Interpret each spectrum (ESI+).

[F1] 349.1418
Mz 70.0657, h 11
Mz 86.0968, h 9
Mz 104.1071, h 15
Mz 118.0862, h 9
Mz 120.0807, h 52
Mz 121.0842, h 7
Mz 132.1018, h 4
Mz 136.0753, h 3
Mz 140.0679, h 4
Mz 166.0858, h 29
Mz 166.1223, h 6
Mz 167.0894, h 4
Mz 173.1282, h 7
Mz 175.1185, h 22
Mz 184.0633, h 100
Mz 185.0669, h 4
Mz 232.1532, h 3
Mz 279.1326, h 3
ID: By mass alone: 173.1282 C8H17N2O2+, 166.1223 C10H16NO+, 120.0807 C8H10N+, 118.0862 C5H12NO2+, 104.1071 C5H14NO+, 86.0968 C5H12N+, 70.0657 C4H8N+. Formula: undetermined. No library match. It comes off at 1.7 min.

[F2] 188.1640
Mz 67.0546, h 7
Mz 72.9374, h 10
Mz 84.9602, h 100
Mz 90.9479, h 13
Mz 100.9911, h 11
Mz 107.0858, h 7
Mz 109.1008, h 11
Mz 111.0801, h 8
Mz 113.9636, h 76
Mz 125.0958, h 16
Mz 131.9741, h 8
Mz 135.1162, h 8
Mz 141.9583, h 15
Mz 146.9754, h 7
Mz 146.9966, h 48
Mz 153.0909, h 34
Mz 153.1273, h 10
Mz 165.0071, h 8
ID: Ion C10H22NO2+, likely [M+NH4]+ of C10H18O2; structure open. Some main peaks are unassigned, so the spectrum may be mixed. It comes off at 1.0 min.

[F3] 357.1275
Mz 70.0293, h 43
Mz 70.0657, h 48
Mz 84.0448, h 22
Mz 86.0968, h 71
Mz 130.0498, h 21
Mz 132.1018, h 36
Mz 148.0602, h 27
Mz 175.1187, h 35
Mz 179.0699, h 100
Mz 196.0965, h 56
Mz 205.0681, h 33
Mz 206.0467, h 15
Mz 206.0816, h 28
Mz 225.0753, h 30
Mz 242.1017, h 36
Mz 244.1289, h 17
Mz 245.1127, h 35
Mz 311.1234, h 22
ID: Ion formula probably C15H21N2O8+. Estimated probability 0.77. It comes off at 1.7 min.
Fragment ions: 70.0293 C3H4NO+ | 70.0657 C4H8N+ | 84.0448 C4H6NO+ | 86.0968 C5H12N+ | 130.0498 C5H8NO3+ | 132.1018 C6H14NO2+ | 148.0602 C5H10NO4+ | 179.0699 C10H11O3+ | 196.0965 C10H14NO3+ | 206.0816 C11H12NO3+ | 225.0753 C11H13O5+ | 242.1017 C11H16NO5+ | 245.1127 C10H17N2O5+ | 311.1234 C14H19N2O6+

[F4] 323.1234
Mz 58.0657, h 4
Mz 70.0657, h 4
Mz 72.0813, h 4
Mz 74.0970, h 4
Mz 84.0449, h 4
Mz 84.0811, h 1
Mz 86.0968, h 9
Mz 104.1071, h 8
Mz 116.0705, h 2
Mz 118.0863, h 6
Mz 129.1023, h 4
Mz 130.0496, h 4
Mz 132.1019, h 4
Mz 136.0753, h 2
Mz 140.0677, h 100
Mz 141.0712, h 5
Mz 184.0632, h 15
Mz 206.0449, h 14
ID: By mass alone: 118.0863 C5H12NO2+, 104.1071 C5H14NO+, 86.0968 C5H12N+. Formula: undetermined. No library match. It comes off at 1.6 min.

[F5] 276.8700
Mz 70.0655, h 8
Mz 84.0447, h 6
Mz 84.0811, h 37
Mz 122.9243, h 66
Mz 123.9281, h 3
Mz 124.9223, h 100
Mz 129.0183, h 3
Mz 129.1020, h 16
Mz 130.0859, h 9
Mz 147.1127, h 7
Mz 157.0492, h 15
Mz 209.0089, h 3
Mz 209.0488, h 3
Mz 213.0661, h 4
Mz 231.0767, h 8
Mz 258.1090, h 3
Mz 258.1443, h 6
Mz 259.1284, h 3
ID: Reads as inorganic or metal-containing ion. Estimated probability 0.80. It comes off at 1.4 min.

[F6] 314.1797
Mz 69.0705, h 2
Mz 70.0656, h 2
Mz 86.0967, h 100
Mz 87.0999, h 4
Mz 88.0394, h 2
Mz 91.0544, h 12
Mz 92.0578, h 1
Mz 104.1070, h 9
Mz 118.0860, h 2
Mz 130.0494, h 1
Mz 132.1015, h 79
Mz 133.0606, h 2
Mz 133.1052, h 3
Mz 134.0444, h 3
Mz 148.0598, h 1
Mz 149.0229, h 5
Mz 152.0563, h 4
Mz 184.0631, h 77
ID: By mass alone: 132.1015 C6H14NO2+, 104.1070 C5H14NO+, 91.0544 C7H7+, 86.0967 C5H12N+. Formula: undetermined. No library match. It comes off at 1.8 min.

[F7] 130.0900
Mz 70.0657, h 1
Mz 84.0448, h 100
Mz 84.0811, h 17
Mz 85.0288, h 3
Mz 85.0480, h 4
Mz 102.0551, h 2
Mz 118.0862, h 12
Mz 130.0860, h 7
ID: Formula: undetermined. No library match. It comes off at 1.6 min.

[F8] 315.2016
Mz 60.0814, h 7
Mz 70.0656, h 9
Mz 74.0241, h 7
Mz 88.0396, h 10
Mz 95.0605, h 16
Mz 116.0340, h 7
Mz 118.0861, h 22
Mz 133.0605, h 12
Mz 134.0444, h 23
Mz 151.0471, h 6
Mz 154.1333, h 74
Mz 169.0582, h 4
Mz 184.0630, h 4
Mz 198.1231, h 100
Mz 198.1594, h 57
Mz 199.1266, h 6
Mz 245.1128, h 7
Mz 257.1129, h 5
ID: Ion formula probably C14H27N4O4+. Estimated probability 0.59. It comes off at 1.5 min.
Fragment ions: 60.0814 C3H10N+ | 70.0656 C4H8N+ | 74.0241 C2H4NO2+ | 88.0396 C3H6NO2+ | 95.0605 C5H7N2+ | 116.0340 C4H6NO3+ | 118.0861 C5H12NO2+ | 133.0605 C4H9N2O3+ | 134.0444 C4H8NO4+ | 154.1333 C8H16N3+ | 198.1231 C9H16N3O2+ | 198.1594 C10H20N3O+

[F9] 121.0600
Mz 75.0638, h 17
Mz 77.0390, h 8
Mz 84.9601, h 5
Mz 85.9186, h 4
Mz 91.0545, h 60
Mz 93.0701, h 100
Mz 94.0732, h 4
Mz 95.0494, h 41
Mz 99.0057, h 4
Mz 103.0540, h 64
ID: Formula: undetermined. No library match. It comes off at 1.5 min.

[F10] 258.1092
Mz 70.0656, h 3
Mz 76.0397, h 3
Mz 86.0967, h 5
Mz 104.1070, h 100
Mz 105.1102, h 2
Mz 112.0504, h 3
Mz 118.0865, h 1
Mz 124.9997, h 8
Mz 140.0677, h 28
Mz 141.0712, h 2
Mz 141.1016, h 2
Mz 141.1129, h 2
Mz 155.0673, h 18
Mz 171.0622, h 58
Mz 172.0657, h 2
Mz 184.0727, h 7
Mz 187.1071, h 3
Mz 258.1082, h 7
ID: Composition C8H21NO6P+; not identified further. It comes off at 1.4 min.

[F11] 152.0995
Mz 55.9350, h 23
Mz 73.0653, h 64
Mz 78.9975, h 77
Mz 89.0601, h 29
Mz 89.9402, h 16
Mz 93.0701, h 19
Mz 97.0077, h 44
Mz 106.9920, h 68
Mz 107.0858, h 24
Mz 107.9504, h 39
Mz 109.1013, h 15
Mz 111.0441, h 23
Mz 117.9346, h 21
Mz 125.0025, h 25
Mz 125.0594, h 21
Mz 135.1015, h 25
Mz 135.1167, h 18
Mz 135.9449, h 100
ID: Formula: undetermined. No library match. It comes off at 0.7 min.

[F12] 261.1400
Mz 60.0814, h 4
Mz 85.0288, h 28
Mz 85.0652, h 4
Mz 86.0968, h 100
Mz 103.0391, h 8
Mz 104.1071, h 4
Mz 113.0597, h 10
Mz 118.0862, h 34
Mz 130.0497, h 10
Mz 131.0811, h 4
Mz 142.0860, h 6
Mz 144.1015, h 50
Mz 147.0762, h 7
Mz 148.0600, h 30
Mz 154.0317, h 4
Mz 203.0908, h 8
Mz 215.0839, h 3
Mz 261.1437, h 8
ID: By mass alone: 118.0862 C5H12NO2+, 86.0968 C5H12N+. Formula: undetermined. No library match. It comes off at 1.6 min.

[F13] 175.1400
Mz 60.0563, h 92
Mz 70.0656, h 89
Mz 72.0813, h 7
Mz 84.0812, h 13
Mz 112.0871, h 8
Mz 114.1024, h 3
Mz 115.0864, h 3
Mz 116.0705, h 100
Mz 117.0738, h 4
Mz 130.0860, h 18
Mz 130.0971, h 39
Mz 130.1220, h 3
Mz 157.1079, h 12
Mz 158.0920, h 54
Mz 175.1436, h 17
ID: Formula: undetermined. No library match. It comes off at 1.2 min.

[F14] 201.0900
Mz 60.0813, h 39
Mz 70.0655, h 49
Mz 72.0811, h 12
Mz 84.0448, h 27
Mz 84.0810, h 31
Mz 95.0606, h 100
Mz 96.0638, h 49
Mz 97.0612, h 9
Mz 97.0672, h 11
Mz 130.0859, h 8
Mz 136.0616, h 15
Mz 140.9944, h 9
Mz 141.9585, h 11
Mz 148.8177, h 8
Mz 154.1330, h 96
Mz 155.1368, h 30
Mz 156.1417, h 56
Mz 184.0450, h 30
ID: By mass alone: 95.0606 C5H7N2+, 84.0810 C5H10N+, 72.0811 C4H10N+, 70.0655 C4H8N+, 60.0813 C3H10N+. Formula: undetermined. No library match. It comes off at 1.2 min.

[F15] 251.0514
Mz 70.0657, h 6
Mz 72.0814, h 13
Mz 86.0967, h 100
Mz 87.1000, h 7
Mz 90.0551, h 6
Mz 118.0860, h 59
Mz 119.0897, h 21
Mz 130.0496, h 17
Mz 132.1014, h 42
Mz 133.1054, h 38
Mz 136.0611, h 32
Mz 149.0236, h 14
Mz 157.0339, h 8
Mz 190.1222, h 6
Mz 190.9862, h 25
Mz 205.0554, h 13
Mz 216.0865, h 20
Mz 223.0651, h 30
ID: By mass alone: 90.0551 C3H8NO2+. Formula: undetermined. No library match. It comes off at 1.5 min.

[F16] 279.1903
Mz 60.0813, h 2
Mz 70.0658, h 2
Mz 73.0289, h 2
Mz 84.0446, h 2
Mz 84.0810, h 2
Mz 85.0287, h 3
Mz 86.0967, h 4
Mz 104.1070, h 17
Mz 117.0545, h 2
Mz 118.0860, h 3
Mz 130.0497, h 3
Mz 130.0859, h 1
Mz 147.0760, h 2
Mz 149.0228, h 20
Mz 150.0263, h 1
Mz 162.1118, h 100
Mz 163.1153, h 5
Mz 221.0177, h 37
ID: Ion formula probably C12H27N2O5+. Estimated probability 0.78. It comes off at 1.4 min.
Fragment ions: 104.1070 C5H14NO+ | 162.1118 C7H16NO3+

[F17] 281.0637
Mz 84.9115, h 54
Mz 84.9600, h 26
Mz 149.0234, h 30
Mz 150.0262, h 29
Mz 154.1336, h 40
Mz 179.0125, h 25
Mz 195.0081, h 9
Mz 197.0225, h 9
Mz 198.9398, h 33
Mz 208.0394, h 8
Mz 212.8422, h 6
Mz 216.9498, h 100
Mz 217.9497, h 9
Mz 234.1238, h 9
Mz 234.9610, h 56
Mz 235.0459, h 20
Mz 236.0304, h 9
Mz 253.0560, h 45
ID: Precursor loses C5H8O4 to 149.0234. Formula: undetermined. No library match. It comes off at 1.2 min.

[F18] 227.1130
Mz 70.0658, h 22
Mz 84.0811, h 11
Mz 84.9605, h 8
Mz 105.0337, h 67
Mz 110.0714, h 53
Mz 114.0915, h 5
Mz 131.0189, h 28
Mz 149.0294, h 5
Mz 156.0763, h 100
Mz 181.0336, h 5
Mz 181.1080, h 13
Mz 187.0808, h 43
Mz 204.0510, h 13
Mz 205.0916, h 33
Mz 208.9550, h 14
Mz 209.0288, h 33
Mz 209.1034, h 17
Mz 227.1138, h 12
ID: Ion C9H15N4O3+, likely [M+H]+ of C9H14N4O3; structure open. Class: Carboxylic acids and derivatives. Estimated probability 0.83. It comes off at 1.1 min.
Fragment ions: 70.0658 C4H8N+ | 84.0811 C5H10N+ | 105.0337 C7H5O+ | 110.0714 C5H8N3+ | 114.0915 C6H12NO+ | 156.0763 C6H10N3O2+ | 181.1080 C8H13N4O+ | 209.1034 C9H13N4O2+ | 227.1138 C9H15N4O3+ precursor
Candidates for C9H14N4O3 [M+H]+, with the chance of each: Alanylhistidine, CC(N)C(=O)NC(Cc1cnc[nH]1)C(=O)O, p=0.14 | Carnosine, NCCC(=O)NC(Cc1cnc[nH]1)C(=O)O, p=0.10 | something else, p=0.76

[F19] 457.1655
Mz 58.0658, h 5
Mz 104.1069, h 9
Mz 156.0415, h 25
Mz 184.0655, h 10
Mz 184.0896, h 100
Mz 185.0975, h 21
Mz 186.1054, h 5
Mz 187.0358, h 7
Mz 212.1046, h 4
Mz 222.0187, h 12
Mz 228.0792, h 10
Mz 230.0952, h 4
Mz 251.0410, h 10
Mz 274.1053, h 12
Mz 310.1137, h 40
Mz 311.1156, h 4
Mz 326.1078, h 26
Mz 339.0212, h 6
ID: Ion formula probably C18H29N6O4S2+. Estimated probability 0.52. It comes off at 1.6 min.
Fragment ions: 58.0658 C3H8N+ | 104.1069 C5H14NO+ | 156.0415 C7H8O4+• | 184.0655 C6H10N5S+ | 184.0896 C8H14N3S+ | 186.1054 C8H16N3S+ | 228.0792 C9H14N3O2S+ | 326.1078 C16H16N5OS+
Candidates for C18H28N6O4S2 [M+H]+, with the chance of each: C[N+](C)(C)C(Cc1[nH]cnc1SSc1nc[nH]c1CC(C(=O)[O-])[N+](C)(C)C)C(=O)[O-], p=0.26 | CN(C)C(Cc1ncn(C)c1SSc1c(CC(C(=O)O)N(C)C)ncn1C)C(=O)O, p=0.15 | something else, p=0.59

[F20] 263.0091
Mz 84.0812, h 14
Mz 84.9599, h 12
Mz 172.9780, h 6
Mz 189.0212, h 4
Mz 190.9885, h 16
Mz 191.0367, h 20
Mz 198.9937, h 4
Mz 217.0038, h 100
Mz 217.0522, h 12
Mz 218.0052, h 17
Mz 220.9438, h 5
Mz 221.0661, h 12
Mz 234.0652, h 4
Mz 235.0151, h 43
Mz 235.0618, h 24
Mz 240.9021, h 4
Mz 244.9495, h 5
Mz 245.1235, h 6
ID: Precursor loses CO to 235.0151, CH2O2 to 217.0038. Formula: undetermined. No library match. It comes off at 1.1 min.

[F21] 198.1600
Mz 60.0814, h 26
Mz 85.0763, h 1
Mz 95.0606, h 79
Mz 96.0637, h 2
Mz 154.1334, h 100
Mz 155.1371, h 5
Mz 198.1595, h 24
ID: By mass alone: 154.1334 C8H16N3+, 95.0606 C5H7N2+. Formula candidates: C10H20N3O+ (score 0.22, explains 69%). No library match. It comes off at 1.4 min.

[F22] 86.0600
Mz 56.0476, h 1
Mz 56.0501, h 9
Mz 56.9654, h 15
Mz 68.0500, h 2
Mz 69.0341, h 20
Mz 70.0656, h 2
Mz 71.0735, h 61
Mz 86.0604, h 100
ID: Ion formula probably C4H8NO+. It comes off at 1.3 min.

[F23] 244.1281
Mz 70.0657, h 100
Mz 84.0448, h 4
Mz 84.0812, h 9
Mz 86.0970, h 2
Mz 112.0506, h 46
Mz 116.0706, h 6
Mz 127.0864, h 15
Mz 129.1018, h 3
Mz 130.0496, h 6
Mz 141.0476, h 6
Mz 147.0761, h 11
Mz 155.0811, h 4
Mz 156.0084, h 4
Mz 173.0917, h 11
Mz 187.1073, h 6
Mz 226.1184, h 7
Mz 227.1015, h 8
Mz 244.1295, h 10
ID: Likely Pro-Gln, NC(=O)CCC(NC(=O)C1CCCN1)C(=O)O or a close isomer (C10H17N3O4, [M+H]+). Class: Carboxylic acids and derivatives. Estimated probability 0.85. It comes off at 1.4 min.
Fragment ions: 70.0657 C4H8N+ | 84.0812 C5H10N+ | 112.0506 C4H6N3O+ | 116.0706 C5H10NO2+ | 127.0864 C6H11N2O+ | 130.0496 C5H8NO3+ | 147.0761 C5H11N2O3+ | 173.0917 C7H13N2O3+ | 187.1073 C8H15N2O3+ | 226.1184 C10H16N3O3+ | 227.1015 C10H15N2O4+ | 244.1295 C10H18N3O4+ precursor
Candidates for C10H17N3O4 [M+H]+, with the chance of each: Pro-Gln, NC(=O)CCC(NC(=O)C1CCCN1)C(=O)O, p=0.85 | something else, p=0.15

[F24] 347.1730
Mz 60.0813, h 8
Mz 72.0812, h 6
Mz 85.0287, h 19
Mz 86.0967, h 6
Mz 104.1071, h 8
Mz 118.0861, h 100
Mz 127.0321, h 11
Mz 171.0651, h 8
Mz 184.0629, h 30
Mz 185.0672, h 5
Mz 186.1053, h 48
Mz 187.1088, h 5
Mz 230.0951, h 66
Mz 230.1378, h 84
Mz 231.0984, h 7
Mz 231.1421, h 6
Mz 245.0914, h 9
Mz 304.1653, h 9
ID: By mass alone: 171.0651 C8H11O4+, 118.0861 C5H12NO2+, 104.1071 C5H14NO+, 86.0967 C5H12N+, 85.0287 C4H5O2+, 72.0812 C4H10N+, 60.0813 C3H10N+. Formula: undetermined. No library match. It comes off at 1.5 min.

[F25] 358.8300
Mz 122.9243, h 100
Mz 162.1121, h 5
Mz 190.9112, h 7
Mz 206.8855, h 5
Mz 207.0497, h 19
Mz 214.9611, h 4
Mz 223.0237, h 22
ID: Reads as inorganic or metal-containing ion. Estimated probability 0.80. It comes off at 1.3 min.

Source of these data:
The study covers: Bacteria, Fungi
Mass spectrometer: Q Exactive Plus
Setting: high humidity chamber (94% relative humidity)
Material: building material coupon swab
Data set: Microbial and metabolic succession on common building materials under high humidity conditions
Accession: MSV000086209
